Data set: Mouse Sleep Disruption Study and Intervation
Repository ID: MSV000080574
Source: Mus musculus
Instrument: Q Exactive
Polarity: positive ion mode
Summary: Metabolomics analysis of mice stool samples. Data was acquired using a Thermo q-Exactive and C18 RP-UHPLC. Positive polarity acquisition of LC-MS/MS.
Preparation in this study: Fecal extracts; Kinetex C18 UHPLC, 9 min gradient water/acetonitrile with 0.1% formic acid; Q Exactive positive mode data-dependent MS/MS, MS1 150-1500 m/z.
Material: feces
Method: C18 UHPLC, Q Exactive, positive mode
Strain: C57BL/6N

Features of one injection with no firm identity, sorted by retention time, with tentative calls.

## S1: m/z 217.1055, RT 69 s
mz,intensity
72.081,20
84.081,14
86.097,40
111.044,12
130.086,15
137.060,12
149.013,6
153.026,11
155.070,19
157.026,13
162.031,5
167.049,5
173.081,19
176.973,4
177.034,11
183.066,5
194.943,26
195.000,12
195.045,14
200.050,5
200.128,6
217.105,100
Tentative composition C9H14N4NaO+. This scan alone may not settle the call.

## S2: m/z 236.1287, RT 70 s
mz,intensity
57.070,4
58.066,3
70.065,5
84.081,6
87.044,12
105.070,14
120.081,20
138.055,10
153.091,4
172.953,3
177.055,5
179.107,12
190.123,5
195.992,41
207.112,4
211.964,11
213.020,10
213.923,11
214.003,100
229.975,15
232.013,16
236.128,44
Ion C13H18NO3+, likely [M+H]+ of C13H17NO3; structure open. Some main peaks are unassigned, so the spectrum may be mixed.

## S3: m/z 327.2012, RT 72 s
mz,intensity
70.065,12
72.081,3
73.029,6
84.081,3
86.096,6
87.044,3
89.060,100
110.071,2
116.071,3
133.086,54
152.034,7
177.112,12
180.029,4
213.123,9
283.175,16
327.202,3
By mass alone: 133.086 C6H13O3+, 89.060 C4H9O2+, 86.096 C5H12N+, 73.029 C3H5O2+, 70.065 C4H8N+. Possible markers: 133.086 (polyethylene glycol unit), 89.060 (polyethylene glycol unit).

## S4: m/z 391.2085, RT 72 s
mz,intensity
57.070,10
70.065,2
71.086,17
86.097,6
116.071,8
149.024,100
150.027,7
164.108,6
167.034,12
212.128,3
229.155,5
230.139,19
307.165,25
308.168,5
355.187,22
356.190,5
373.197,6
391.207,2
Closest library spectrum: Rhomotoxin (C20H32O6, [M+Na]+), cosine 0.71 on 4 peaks; too weak to name it. Precursor loses 2 H2O to 355.187. By mass alone: 164.108 C10H14NO+, 116.071 C5H10NO2+, 86.097 C5H12N+, 71.086 C5H11+, 57.070 C4H9+.

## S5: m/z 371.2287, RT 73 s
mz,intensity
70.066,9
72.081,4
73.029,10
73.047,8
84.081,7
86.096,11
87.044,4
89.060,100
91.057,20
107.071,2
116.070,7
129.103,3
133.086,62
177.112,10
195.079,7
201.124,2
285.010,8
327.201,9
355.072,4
Ranked ion formulas (unconfirmed): C17H31N4O5+ 0.16. By mass alone: 133.086 C6H13O3+, 116.070 C5H10NO2+, 89.060 C4H9O2+, 86.096 C5H12N+, 84.081 C5H10N+, 73.029 C3H5O2+, 70.066 C4H8N+. Possible markers: 133.086 (polyethylene glycol unit), 89.060 (polyethylene glycol unit).

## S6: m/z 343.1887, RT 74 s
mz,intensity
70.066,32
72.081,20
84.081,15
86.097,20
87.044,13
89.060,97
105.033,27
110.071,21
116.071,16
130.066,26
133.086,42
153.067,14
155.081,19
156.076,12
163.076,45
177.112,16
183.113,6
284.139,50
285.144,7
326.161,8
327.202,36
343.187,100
Ion C17H23N6O2+, likely [M+H]+ of C17H22N6O2; structure open. This scan alone may not settle the call.
Possible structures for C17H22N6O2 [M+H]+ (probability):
  NC(N)=NCCCC1NC(=O)C(Cc2c[nH]c3ccccc23)NC1=O: 40%
  not listed: 60%
Peaks:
  m/z 70.066 C4H8N+
  m/z 72.081 C4H10N+
  m/z 84.081 C5H10N+
  m/z 86.097 C5H12N+
  m/z 87.044 C4H7O2+
  m/z 105.033 C7H5O+
  m/z 110.071 C5H8N3+
  m/z 116.071 C5H10NO2+
  m/z 130.066 C9H8N+
  m/z 153.067 C7H9N2O2+
  m/z 155.081 C7H11N2O2+
  m/z 156.076 C6H10N3O2+
  m/z 163.076 C10H11O2+
  m/z 183.113 C9H15N2O2+
  m/z 284.139 C16H18N3O2+ (loss of CH5N3)
  m/z 326.161 C17H20N5O2+ (loss of NH3)
  m/z 343.187 precursor

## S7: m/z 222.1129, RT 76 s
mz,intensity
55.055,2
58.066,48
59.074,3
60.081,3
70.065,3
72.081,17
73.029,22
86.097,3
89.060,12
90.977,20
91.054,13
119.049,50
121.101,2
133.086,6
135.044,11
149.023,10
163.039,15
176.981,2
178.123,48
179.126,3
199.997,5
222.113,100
Tentative composition C12H16NO3+.
Peaks:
  m/z 55.055 C4H7+
  m/z 58.066 C3H8N+
  m/z 60.081 C3H10N+
  m/z 70.065 C4H8N+
  m/z 72.081 C4H10N+
  m/z 73.029 C3H5O2+
  m/z 86.097 C5H12N+
  m/z 91.054 C7H7+
  m/z 119.049 C8H7O+
  m/z 121.101 C9H13+
  m/z 135.044 C8H7O2+ (loss of C4H9NO)
  m/z 149.023 C8H5O3+ (loss of C4H11N)
  m/z 163.039 C9H7O3+ (loss of C3H9N)
  m/z 178.123 C11H16NO+ (loss of CO2)
  m/z 222.113 precursor

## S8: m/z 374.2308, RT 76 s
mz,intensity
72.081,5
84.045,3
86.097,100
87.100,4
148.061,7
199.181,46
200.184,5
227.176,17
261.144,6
Tentatively Ile-Ile-Glu, CCC(C)C(N)C(=O)NC(C(=O)NC(CCC(=O)O)C(=O)O)C(C)CC or a related isomer (C17H31N3O6, [M+H]+).
Possible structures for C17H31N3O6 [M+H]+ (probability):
  Ile-Ile-Glu, CCC(C)C(N)C(=O)NC(C(=O)NC(CCC(=O)O)C(=O)O)C(C)CC: 17%
  Leu-Leu-Glu, CC(C)CC(N)C(=O)NC(CC(C)C)C(=O)NC(CCC(=O)O)C(=O)O: 10%
  Ile-Leu-Glu, CCC(C)C(N)C(=O)NC(CC(C)C)C(=O)NC(CCC(=O)O)C(=O)O: 7%
  Leu-Ile-Glu, CCC(C)C(NC(=O)C(N)CC(C)C)C(=O)NC(CCC(=O)O)C(=O)O: 5%
  not listed: 61%
Peaks:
  m/z 72.081 C4H10N+
  m/z 86.097 C5H12N+
  m/z 148.061 C5H10NO4+
  m/z 199.181 C11H23N2O+
  m/z 227.176 C12H23N2O2+
  m/z 261.144 C11H21N2O5+

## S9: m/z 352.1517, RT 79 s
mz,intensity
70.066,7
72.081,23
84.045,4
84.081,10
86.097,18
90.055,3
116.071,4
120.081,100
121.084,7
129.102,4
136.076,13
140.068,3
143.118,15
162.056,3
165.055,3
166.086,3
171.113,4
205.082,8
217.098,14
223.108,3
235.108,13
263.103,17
[M+H]+ of C16H21N3O6; probably Phe-Asp-Ala, CC(NC(=O)C(CC(=O)O)NC(=O)C(N)Cc1ccccc1)C(=O)O or a near isomer. Class: Polypeptides.
Possible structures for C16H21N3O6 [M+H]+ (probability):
  Phe-Asp-Ala, CC(NC(=O)C(CC(=O)O)NC(=O)C(N)Cc1ccccc1)C(=O)O: 72%
  not listed: 28%
Peaks:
  m/z 70.066 C4H8N+
  m/z 72.081 C4H10N+
  m/z 84.081 C5H10N+
  m/z 86.097 C5H12N+
  m/z 116.071 C5H10NO2+
  m/z 120.081 C8H10N+
  m/z 129.102 C6H13N2O+
  m/z 136.076 C8H10NO+
  m/z 143.118 C7H15N2O+
  m/z 171.113 C8H15N2O2+
  m/z 205.082 C7H13N2O5+
  m/z 217.098 C12H13N2O2+
  m/z 235.108 C12H15N2O3+
  m/z 263.103 C13H15N2O4+ (loss of C3H7NO2)

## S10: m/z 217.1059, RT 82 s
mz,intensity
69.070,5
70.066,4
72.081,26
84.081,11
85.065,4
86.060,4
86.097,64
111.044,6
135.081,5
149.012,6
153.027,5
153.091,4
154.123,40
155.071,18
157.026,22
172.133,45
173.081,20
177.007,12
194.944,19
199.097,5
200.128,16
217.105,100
By mass alone: 155.071 C8H11O3+, 86.097 C5H12N+, 86.060 C4H8NO+, 85.065 C5H9O+, 84.081 C5H10N+, 72.081 C4H10N+, 70.066 C4H8N+, 69.070 C5H9+. Possible markers: 86.097 (leucine or isoleucine immonium), 84.081 (lysine or pipecolate immonium).

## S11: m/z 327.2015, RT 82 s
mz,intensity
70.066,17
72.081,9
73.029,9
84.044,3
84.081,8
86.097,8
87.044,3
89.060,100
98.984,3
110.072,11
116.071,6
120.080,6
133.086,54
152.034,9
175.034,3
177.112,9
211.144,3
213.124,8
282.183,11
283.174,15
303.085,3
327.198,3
By mass alone: 133.086 C6H13O3+, 120.080 C8H10N+, 116.071 C5H10NO2+, 89.060 C4H9O2+, 86.097 C5H12N+, 84.081 C5H10N+, 73.029 C3H5O2+, 72.081 C4H10N+, 70.066 C4H8N+. Possible markers: 133.086 (polyethylene glycol unit), 89.060 (polyethylene glycol unit), 70.066 (proline immonium).

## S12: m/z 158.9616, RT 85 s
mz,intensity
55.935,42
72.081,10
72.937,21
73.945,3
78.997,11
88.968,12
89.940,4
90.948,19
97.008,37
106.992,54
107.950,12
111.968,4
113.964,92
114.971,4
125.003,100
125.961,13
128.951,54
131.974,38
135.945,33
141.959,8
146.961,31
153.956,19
Likely inorganic or metal-containing ion.

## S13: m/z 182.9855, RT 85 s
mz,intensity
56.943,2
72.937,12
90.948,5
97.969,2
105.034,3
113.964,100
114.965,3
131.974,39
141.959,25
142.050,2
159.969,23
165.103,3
Likely inorganic or metal-containing ion.

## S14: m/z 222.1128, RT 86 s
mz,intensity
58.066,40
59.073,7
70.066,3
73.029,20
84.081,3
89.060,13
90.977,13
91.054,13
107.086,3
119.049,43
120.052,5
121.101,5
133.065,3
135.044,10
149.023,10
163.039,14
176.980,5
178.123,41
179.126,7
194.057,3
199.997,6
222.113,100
Tentative composition C12H16NO3+.
Peaks:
  m/z 58.066 C3H8N+
  m/z 70.066 C4H8N+
  m/z 73.029 C3H5O2+
  m/z 84.081 C5H10N+
  m/z 91.054 C7H7+
  m/z 107.086 C8H11+
  m/z 119.049 C8H7O+
  m/z 121.101 C9H13+
  m/z 133.065 C9H9O+ (loss of C3H7NO2)
  m/z 135.044 C8H7O2+ (loss of C4H9NO)
  m/z 149.023 C8H5O3+ (loss of C4H11N)
  m/z 163.039 C9H7O3+ (loss of C3H9N)
  m/z 178.123 C11H16NO+ (loss of CO2)
  m/z 222.113 precursor

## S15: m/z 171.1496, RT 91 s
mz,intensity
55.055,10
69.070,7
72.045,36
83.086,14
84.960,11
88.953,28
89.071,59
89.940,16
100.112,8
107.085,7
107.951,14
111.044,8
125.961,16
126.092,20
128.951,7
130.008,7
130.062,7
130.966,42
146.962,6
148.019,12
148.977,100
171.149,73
Tentative composition C9H19N2O+. Some main peaks are unassigned, so the spectrum may be mixed.
